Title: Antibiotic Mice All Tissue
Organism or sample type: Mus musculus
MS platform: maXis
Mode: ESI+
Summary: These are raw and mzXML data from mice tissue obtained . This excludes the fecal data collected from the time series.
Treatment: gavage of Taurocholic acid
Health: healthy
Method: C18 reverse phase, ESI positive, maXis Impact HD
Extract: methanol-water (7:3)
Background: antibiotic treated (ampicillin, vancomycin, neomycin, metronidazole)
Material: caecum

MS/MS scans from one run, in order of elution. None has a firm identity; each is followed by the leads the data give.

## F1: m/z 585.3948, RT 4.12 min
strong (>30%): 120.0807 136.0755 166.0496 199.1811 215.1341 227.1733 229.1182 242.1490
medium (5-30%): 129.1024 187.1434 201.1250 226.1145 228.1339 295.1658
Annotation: Not annotated.

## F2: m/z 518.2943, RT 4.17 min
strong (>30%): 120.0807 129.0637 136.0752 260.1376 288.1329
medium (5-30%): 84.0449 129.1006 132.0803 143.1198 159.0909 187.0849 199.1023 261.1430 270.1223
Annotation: Likely formula C26H39N5O6 ([M+H]+, ion C26H40N5O6+). This scan alone may not settle the call.

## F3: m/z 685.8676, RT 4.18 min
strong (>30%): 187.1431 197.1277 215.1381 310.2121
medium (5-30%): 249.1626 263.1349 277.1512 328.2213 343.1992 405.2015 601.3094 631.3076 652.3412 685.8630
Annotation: Unknown.

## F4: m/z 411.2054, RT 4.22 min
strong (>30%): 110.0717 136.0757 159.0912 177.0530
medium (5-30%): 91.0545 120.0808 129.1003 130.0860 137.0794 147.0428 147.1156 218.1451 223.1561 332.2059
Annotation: By mass alone: 159.0912 C10H11N2+, 91.0545 C7H7+. Commonly read as 159.0912 (tryptophan immonium), though other structures fit.

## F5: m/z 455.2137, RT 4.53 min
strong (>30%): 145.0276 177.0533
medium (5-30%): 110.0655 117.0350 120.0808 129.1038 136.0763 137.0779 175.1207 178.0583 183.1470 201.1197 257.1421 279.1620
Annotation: Ion formula probably C25H31N2O6+. This scan alone may not settle the call.
Ranked candidates for C25H30N2O6 [M+H]+: COc1cc(C=CC(=O)CC(=O)C=Cc2ccc(OCCN)c(OC)c2)ccc1OCCN: 0.07 | COc1cc(C=CC(=O)N(C)CCCN(C)C(=O)C=Cc2ccc(O)c(OC)c2)ccc1O: 0.03 | none of these: 0.90

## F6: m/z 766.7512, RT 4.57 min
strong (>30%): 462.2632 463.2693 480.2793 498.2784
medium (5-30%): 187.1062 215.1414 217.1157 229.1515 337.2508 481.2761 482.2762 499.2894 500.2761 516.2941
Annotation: Unknown.

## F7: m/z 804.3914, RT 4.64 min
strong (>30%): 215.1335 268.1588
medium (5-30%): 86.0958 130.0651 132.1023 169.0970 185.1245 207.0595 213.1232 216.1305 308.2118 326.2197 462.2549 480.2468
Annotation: By mass alone: 132.1023 C6H14NO2+, 130.0651 C9H8N+, 86.0958 C5H12N+.

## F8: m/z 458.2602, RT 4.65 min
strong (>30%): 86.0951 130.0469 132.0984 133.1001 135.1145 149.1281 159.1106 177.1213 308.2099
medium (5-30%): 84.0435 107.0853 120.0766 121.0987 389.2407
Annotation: By mass alone: 107.0853 C8H11+, 86.0951 C5H12N+. Commonly read as 86.0951 (leucine or isoleucine immonium), though other structures fit.

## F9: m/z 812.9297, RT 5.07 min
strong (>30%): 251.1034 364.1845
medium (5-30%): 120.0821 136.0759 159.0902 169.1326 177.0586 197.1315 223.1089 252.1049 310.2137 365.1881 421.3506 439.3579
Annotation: Not annotated.

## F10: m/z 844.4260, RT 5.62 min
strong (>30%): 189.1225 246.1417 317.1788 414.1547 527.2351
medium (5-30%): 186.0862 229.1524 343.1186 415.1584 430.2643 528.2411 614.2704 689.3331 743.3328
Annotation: No annotation.

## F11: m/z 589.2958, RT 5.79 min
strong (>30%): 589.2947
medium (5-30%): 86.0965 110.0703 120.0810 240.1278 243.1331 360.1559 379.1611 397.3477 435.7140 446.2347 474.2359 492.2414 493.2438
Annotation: Ion formula probably C23H41N8O10+. This spectrum alone may not be enough to confirm it.

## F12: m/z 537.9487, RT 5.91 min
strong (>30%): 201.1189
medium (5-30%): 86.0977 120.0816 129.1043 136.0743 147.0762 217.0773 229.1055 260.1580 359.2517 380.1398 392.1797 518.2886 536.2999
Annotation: Not annotated.

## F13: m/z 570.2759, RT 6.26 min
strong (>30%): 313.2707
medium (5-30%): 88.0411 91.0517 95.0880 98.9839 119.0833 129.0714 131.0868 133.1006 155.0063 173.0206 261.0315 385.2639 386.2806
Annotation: By mass alone: 133.1006 C10H13+.

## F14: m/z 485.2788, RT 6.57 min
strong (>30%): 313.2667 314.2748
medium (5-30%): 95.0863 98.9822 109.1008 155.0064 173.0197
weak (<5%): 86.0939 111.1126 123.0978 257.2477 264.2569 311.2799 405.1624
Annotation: By mass alone: 109.1008 C8H13+, 95.0863 C7H11+.

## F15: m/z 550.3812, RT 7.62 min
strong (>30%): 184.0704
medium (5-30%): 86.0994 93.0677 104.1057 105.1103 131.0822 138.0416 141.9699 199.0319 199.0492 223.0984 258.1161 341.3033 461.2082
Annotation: Ion formula probably C28H57NO7P+. This scan alone may not settle the call.

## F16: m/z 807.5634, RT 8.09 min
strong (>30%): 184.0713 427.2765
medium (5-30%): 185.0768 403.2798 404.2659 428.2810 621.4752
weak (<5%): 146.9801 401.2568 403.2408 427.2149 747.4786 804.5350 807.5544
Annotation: Ion formula probably C45H80N2O8P+.

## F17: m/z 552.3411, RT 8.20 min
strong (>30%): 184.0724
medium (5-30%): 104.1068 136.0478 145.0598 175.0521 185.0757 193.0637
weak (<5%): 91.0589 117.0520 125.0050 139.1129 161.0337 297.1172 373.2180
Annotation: By mass alone: 145.0598 C5H9N2O3+, 104.1068 C5H14NO+. Commonly read as 104.1068 (choline), though other structures fit.

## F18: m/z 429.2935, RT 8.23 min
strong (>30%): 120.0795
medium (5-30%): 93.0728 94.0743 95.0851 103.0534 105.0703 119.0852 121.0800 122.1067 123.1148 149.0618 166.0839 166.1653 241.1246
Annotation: By mass alone: 119.0852 C9H11+, 105.0703 C8H9+, 95.0851 C7H11+.

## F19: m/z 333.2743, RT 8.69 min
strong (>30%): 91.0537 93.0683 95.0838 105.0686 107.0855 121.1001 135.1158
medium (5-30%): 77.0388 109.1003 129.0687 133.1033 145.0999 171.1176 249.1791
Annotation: By mass alone: 107.0855 C8H11+, 91.0537 C7H7+, 77.0388 C6H5+. Commonly read as 91.0537 (benzyl or tropylium), though other structures fit. Tentative formulas, best first: C17H37N2O4+ (score 0.10, explains 73%).

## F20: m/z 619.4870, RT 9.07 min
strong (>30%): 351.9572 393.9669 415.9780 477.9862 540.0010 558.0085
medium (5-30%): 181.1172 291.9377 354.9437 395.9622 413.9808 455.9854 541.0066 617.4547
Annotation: Ion formula probably C36H68NaO6+. This spectrum alone may not be enough to confirm it. Much of the strong signal is not assigned to this ion.

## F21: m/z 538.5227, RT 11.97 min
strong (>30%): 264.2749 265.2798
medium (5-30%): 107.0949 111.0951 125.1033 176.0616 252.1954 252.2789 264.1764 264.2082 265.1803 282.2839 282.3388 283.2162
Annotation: Ion formula probably C34H68NO3+. This scan alone may not settle the call. Much of the strong signal is not assigned to this ion.
